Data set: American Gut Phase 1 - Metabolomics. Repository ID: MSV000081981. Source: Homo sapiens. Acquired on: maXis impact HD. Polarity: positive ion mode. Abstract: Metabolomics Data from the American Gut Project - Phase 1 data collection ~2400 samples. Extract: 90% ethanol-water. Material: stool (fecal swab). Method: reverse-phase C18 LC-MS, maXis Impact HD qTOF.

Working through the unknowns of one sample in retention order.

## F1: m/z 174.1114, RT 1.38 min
100.0745 = 1000 C5H10NO+ loss of C3H6O2, 174.1108 = 243 C8H16NO3+ precursor, 118.0830 = 90, 156.1002 = 71 C8H14NO2+ loss of H2O, 101.0754 = 58, 150.0134 = 58, 102.9687 = 51, 131.0156 = 42, 149.9389 = 42, 171.9669 = 39, 120.0392 = 37, 154.9418 = 32, 84.9631 = 31, 131.9254 = 31, 138.9604 = 30, 144.9932 = 30, 115.0742 = 27, 151.0177 = 26, 130.0856 = 22
What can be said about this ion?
Tentative composition C8H16NO3+. A better scan would help confirm this.

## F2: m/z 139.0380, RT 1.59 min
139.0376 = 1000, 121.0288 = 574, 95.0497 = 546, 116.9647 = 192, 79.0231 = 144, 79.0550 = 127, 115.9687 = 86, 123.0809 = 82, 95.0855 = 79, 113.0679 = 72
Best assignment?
Tentative composition C7H7O3+. A better scan would help confirm this.

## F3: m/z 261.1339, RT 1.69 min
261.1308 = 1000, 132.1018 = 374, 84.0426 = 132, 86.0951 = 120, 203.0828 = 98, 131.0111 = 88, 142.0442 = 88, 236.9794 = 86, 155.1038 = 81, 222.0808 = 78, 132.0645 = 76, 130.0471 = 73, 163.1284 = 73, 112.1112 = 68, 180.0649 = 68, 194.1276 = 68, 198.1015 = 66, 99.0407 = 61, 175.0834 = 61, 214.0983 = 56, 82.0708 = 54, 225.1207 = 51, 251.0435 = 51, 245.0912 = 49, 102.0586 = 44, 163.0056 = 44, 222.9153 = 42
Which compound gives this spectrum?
Low-mass fragments fit 132.1018 C6H14NO2+, 112.1112 C7H14N+. Formula: undetermined. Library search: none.

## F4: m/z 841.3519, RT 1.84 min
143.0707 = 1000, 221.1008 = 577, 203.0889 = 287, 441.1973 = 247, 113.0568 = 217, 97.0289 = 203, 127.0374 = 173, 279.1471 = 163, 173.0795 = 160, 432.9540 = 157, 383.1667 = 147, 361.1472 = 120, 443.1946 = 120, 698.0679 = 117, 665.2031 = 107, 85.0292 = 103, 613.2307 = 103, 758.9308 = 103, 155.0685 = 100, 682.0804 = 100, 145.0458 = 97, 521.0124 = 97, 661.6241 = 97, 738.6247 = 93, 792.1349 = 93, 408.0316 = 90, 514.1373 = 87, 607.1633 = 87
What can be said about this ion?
Tentative composition C33H61O24+. A better scan would help confirm this.

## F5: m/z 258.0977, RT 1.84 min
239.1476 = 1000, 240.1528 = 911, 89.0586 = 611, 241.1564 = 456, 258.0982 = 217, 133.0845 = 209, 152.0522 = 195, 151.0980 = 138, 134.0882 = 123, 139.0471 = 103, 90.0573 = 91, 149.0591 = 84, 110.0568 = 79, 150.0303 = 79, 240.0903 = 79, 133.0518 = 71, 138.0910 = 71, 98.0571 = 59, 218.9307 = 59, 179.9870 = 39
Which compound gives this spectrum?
Low-mass fragments fit 138.0910 C8H12NO+, 89.0586 C4H9O2+. Often a marker: 89.0586 (polyethylene glycol unit); isomers are possible. Formula: undetermined. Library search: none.

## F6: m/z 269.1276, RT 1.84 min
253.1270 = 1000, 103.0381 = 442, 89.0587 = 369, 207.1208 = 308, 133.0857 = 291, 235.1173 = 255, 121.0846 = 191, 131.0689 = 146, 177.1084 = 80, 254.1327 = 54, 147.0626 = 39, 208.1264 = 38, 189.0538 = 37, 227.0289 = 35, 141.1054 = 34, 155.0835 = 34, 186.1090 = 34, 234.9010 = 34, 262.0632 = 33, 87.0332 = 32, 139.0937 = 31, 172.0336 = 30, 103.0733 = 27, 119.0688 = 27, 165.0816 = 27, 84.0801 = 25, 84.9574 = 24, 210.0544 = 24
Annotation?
Low-mass fragments fit 133.0857 C6H13O3+, 89.0587 C4H9O2+. Often a marker: 133.0857 (polyethylene glycol unit), 89.0587 (polyethylene glycol unit); isomers are possible. Formula: undetermined. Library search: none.

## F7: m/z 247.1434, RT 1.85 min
188.0694 = 1000 C11H10NO2+ loss of C3H9N, 146.0592 = 215 C9H8NO+, 247.1420 = 212 C14H19N2O2+ precursor, 144.0784 = 115, 189.0756 = 74, 147.0587 = 73, 187.0100 = 59, 118.0651 = 49 C8H8N+, 170.0588 = 47 C11H8NO+ loss of C3H11NO, 121.0637 = 46 C8H9O+, 143.0732 = 46, 153.0504 = 46, 117.0569 = 44, 180.0992 = 37, 236.0914 = 36, 188.0282 = 35, 201.0244 = 33, 223.0428 = 33, 245.1509 = 32, 203.9713 = 31, 230.1076 = 29, 135.1149 = 28, 176.0018 = 27, 200.1692 = 27, 220.0821 = 26, 222.0007 = 26, 146.0060 = 25, 178.0863 = 25
Identity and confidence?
Ion formula C14H19N2O2+; adduct and structure open. A better scan would help confirm this.

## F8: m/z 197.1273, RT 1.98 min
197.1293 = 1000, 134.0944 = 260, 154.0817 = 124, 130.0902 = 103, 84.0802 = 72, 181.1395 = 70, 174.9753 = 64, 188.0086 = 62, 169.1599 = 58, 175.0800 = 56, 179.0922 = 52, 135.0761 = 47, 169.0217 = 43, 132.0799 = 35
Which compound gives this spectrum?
Low-mass fragments fit 84.0802 C5H10N+. Often a marker: 84.0802 (lysine or pipecolate immonium); isomers are possible. Formula: undetermined. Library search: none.

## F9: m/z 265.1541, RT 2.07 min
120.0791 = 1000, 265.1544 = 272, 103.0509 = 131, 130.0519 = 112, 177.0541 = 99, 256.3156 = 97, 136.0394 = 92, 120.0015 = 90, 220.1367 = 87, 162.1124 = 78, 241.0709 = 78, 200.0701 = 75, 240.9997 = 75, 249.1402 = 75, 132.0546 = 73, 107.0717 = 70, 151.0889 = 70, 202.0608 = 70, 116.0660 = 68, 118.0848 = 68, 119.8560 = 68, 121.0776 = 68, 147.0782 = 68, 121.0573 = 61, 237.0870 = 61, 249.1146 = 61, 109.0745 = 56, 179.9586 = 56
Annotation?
C14H21N2O3+; most likely C14H20N2O3 as [M+H]+. No structure assigned.

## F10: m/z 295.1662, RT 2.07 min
136.0745 = 1000 C8H10NO+, 295.1648 = 188 C15H23N2O4+ precursor, 132.1016 = 135 C6H14NO2+, 120.0798 = 133 C8H10N+, 244.1703 = 110, 137.0813 = 108, 286.0552 = 96, 273.7530 = 94, 147.0328 = 82, 86.0938 = 80, 87.0609 = 76, 171.9707 = 76, 251.0878 = 76, 91.0583 = 73, 102.0536 = 73 C4H8NO2+, 158.9063 = 73, 285.1745 = 73, 79.0495 = 71, 247.0407 = 71, 98.0689 = 66, 129.1039 = 62, 277.0855 = 62, 133.0980 = 57, 163.0836 = 57, 181.1355 = 57, 237.1247 = 57, 255.0654 = 57, 162.0825 = 55
Identity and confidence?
[M+H]+ of C15H22N2O4; a weak lead is H-Tyr-Leu-OH, CC(C)CC(NC(=O)C(N)Cc1ccc(O)cc1)C(=O)O or something close to it. Likely class: Carboxylic acids and derivatives.

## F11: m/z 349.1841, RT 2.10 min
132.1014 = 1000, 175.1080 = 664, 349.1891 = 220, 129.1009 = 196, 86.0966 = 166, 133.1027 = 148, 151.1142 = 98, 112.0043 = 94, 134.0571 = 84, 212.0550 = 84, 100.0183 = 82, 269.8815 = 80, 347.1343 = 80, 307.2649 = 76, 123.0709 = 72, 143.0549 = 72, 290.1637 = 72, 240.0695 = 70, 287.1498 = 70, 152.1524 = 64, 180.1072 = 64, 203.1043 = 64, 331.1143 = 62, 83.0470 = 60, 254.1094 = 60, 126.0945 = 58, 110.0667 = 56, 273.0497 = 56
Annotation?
Low-mass fragments fit 132.1014 C6H14NO2+, 86.0966 C5H12N+. Often a marker: 86.0966 (leucine or isoleucine immonium); isomers are possible. Formula: undetermined. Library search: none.

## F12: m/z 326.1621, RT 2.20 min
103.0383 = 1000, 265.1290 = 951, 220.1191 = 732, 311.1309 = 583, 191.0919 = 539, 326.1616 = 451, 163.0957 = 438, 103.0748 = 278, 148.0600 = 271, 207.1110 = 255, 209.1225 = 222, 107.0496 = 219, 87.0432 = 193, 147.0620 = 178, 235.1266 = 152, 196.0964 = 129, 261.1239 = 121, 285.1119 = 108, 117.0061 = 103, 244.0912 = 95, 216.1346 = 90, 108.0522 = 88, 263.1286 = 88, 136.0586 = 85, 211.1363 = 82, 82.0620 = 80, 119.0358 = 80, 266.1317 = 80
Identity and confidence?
Low-mass fragments fit 103.0748 C5H11O2+, 103.0383 C4H7O3+, 87.0432 C4H7O2+. Formula: undetermined. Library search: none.

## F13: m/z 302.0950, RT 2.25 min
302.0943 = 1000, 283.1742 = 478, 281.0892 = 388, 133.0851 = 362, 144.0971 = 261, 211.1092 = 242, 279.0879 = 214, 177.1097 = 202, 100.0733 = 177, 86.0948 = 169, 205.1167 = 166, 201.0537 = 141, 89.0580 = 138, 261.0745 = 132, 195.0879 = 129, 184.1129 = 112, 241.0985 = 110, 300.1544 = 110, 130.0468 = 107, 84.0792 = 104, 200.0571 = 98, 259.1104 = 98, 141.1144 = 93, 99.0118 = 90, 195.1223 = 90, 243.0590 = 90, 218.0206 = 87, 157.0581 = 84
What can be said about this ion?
Ion formula C15H16N3O2S+; adduct and structure open. A better scan would help confirm this.

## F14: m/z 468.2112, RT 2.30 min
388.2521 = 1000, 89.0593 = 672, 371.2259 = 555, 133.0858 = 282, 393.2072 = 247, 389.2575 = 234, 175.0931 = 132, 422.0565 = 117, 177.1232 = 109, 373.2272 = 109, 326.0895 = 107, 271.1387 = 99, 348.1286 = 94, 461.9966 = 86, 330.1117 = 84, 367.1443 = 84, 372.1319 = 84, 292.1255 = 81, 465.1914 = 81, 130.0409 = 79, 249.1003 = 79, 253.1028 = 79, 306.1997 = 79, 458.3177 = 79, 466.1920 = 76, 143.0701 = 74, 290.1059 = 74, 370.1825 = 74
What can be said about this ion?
Precursor loses SO3 to 388.2521. Low-mass fragments fit 143.0701 C7H11O3+, 133.0858 C6H13O3+, 89.0593 C4H9O2+. Often a marker: 133.0858 (polyethylene glycol unit), 89.0593 (polyethylene glycol unit); isomers are possible. Formula: undetermined. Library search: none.

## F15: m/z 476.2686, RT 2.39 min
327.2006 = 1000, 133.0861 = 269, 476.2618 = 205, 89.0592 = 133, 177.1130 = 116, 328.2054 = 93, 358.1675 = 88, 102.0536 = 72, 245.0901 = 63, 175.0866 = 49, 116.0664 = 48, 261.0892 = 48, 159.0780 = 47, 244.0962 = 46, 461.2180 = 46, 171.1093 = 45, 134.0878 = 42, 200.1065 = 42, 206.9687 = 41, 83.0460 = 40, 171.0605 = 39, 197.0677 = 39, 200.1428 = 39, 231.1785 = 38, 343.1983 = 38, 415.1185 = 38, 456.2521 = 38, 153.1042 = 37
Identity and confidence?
Low-mass fragments fit 133.0861 C6H13O3+, 102.0536 C4H8NO2+, 89.0592 C4H9O2+. Often a marker: 133.0861 (polyethylene glycol unit); isomers are possible. Formula: undetermined. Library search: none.

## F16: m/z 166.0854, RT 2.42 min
120.0798 = 1000 C8H10N+ loss of CH2O2, 166.0843 = 375 C9H12NO2+ precursor, 142.0329 = 241, 149.0596 = 69 C9H9O2+ loss of NH3, 133.0269 = 43, 84.9598 = 41, 121.0837 = 34, 147.0769 = 29, 163.0760 = 27, 163.0912 = 25, 155.0351 = 24, 148.1061 = 23, 91.0508 = 21
Best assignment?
Tentative composition C9H12NO2+. May be an in-source fragment.

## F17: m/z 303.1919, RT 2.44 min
144.1012 = 1000 C7H14NO2+, 303.1912 = 259 C14H27N2O5+ precursor, 287.1392 = 106, 269.1686 = 91, 159.0914 = 71 C10H11N2+, 257.1888 = 62, 301.2093 = 62, 156.1369 = 57 C9H18NO+, 145.1049 = 52, 86.0952 = 44 C5H12N+, 188.0668 = 44, 205.0451 = 41, 233.1641 = 41, 121.0988 = 40, 230.0605 = 39, 172.0093 = 36, 251.1729 = 34, 157.1432 = 33, 301.1174 = 33, 113.0848 = 32, 127.0842 = 32, 158.0933 = 32, 98.0590 = 31, 175.1516 = 30, 161.0637 = 28, 114.0542 = 27, 116.0732 = 27, 88.0374 = 27
Best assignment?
C14H27N2O5+; most likely C14H26N2O5 as [M+H]+. No structure assigned. Likely class: Carboxylic acids and derivatives.

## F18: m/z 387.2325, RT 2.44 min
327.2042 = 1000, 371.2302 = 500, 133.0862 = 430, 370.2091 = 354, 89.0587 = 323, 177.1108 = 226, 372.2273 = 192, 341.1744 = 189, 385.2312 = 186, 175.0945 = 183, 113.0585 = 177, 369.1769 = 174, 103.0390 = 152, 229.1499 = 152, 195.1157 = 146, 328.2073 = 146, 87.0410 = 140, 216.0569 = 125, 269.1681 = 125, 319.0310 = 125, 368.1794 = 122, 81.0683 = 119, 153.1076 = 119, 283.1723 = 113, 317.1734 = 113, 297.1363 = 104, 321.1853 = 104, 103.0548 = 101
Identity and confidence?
Low-mass fragments fit 103.0390 C4H7O3+, 89.0587 C4H9O2+. Often a marker: 89.0587 (polyethylene glycol unit); isomers are possible. Formula: undetermined. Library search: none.

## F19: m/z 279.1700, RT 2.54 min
120.0800 = 1000 C8H10N+, 279.1707 = 245 C15H23N2O3+ precursor, 121.0810 = 122, 132.1013 = 75 C6H14NO2+, 86.0962 = 45 C5H12N+, 233.1635 = 37, 188.0538 = 34, 187.1040 = 28, 213.0587 = 28, 103.0373 = 27, 180.0355 = 27, 126.9717 = 27, 218.1238 = 26, 190.1190 = 25, 216.1395 = 24, 166.0582 = 23, 206.0352 = 23, 88.0376 = 22, 175.0316 = 22, 243.1408 = 21
What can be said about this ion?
C15H23N2O3+; most likely C15H22N2O3 as [M+H]+. No structure assigned. Likely class: Carboxylic acids and derivatives. A better scan would help confirm this.
Ranked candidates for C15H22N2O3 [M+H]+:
Phenylalanylisoleucine, CCC(C)C(NC(=O)C(N)Cc1ccccc1)C(=O)O: 0.16
H-Phe-Leu-OH, CC(C)CC(NC(=O)C(N)Cc1ccccc1)C(=O)O: 0.03
none of these: 0.81
